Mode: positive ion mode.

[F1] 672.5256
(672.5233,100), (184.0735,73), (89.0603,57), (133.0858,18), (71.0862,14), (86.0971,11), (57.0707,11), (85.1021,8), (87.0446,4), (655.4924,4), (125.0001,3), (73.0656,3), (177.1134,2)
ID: Low-mass fragments fit 89.0603 C4H9O2+, 87.0446 C4H7O2+, 86.0971 C5H12N+, 85.1021 C6H13+, 71.0862 C5H11+, 57.0707 C4H9+. Commonly read as 89.0603 (polyethylene glycol unit), though other structures fit. Formula: undetermined. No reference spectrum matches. Observed at 710 s.

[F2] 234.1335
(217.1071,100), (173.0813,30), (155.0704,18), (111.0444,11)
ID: [M+NH4]+ of C10H16O5; probably Lactone G (AA-DEG), O=C1CCCCC(=O)OCCOCCO1 or a near isomer. (p = 0.82). Observed at 710 s.
Peak assignments: 217.1071: C10H17O5+ (NH3 lost); 173.0813: C8H13O4+ (C2H7NO lost); 155.0704: C8H11O3+ (C2H9NO2 lost); 111.0444: C6H7O2+
Possible structures for C10H16O5 [M+NH4]+ (probability): Lactone G (AA-DEG), O=C1CCCCC(=O)OCCOCCO1: 0.42; other: 0.58

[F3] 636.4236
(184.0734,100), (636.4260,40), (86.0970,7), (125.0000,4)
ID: Likely formula C32H62NO9P ([M+H]+, ion C32H63NO9P+). Likely class: Glycerophospholipids. (p = 0.85). Observed at 711 s.
Peak assignments: 636.4260: precursor; 86.0970: C5H12N+

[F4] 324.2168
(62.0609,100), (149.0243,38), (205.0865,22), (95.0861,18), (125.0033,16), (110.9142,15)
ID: Tentative composition C18H30NO4+. (p = 0.82). Observed at 711 s.
Peak assignments: 149.0243: C8H5O3+; 95.0861: C7H11+; 62.0609: C2H8NO+

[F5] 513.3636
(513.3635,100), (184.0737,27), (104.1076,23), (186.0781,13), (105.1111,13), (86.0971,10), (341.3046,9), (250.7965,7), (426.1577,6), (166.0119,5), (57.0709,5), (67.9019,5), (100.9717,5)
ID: Low-mass fragments fit 104.1076 C5H14NO+, 86.0971 C5H12N+. Commonly read as 104.1076 (choline), though other structures fit. Formula: undetermined. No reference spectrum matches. Observed at 711 s.

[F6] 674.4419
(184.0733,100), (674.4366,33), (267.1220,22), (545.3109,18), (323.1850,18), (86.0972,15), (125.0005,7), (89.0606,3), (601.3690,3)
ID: Tentative composition C35H65NO9P+. Likely class: Glycerophospholipids. (p = 0.84). Observed at 712 s.
Peak assignments: 674.4366: precursor; 125.0005: C2H6O4P+; 86.0972: C5H12N+

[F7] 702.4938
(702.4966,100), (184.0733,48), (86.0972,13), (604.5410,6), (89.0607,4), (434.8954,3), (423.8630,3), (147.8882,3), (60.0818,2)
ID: Low-mass fragments fit 89.0607 C4H9O2+, 86.0972 C5H12N+. Tentative formulas, best first: C41H68NO8+ (score 0.32, explains 58%). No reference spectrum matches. Observed at 712 s.

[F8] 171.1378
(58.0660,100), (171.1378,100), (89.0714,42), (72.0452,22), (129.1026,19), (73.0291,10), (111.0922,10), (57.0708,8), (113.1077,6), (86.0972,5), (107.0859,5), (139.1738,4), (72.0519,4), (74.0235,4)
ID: Low-mass fragments fit 129.1026 C6H13N2O+, 113.1077 C6H13N2+, 111.0922 C6H11N2+, 73.0291 C3H5O2+, 57.0708 C4H9+. Formula: undetermined. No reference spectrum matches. Observed at 713 s.

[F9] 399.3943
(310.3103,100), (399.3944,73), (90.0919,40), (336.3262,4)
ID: Ion formula C24H51N2O2+; adduct and structure open. Observed at 713 s.

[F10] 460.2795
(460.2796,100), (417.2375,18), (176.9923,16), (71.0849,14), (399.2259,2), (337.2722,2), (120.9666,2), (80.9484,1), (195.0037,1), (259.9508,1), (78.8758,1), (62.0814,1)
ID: Ion formula C21H44NNaO6P+; adduct and structure open. Another ion of the same compound would help confirm this. (p = 0.96). Observed at 714 s.
Peak assignments: 460.2796: precursor; 337.2722: C19H38NaO3+; 195.0037: C3H9NaO6P+; 176.9923: C3H7NaO5P+; 71.0849: C5H11+

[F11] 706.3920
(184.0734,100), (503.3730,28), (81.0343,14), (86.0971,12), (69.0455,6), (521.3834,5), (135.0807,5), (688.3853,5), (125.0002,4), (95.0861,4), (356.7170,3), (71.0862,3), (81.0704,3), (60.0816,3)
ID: Likely formula C34H60NO12P ([M+H]+, ion C34H61NO12P+). (p = 0.74). Observed at 715 s.
Peak assignments: 688.3853: C34H59NO11P+ (H2O lost); 503.3730: C31H51O5+; 135.0807: C9H11O+; 125.0002: C2H6O4P+; 95.0861: C7H11+; 86.0971: C5H12N+; 81.0343: C5H5O+

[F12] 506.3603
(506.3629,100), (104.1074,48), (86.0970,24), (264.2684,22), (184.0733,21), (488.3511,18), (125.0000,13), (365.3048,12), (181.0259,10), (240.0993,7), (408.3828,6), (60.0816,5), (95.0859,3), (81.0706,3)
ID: Likely the lipid LPC O-18:2 (C26H52NO6P, [M+H]+). (p = 0.74). Observed at 716 s.
Peak assignments: 506.3629: precursor; 488.3511: C26H51NO5P+ (H2O lost); 181.0259: C5H10O5P+; 125.0000: C2H6O4P+; 104.1074: C5H14NO+; 95.0859: C7H11+; 86.0970: C5H12N+; 81.0706: C6H9+; 60.0816: C3H10N+

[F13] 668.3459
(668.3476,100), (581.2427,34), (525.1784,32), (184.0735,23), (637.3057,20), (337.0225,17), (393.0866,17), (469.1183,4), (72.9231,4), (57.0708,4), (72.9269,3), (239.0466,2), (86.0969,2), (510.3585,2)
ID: Neutral losses: CH5N to 637.3057. Low-mass fragments fit 86.0969 C5H12N+, 57.0708 C4H9+. Formula: undetermined. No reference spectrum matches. Observed at 716 s.

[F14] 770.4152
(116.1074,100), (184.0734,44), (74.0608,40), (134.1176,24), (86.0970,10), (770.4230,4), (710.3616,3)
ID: Low-mass fragments fit 134.1176 C6H16NO2+, 116.1074 C6H14NO+, 86.0970 C5H12N+, 74.0608 C3H8NO+. Formula: undetermined. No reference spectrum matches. Observed at 716 s.

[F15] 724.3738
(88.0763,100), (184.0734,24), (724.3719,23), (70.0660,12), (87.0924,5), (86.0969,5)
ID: Low-mass fragments fit 88.0763 C4H10NO+, 87.0924 C4H11N2+, 70.0660 C4H8N+. Formula: undetermined. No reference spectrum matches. Observed at 716 s.

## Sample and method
Organism or sample type: Mus musculus
Instrument: Q Exactive
Run details: method: reverse phase LC, Q Exactive, positive mode; genotype: wild type; material: whole brain; extract: chloroform lipid extract, 3x diluted
Dataset: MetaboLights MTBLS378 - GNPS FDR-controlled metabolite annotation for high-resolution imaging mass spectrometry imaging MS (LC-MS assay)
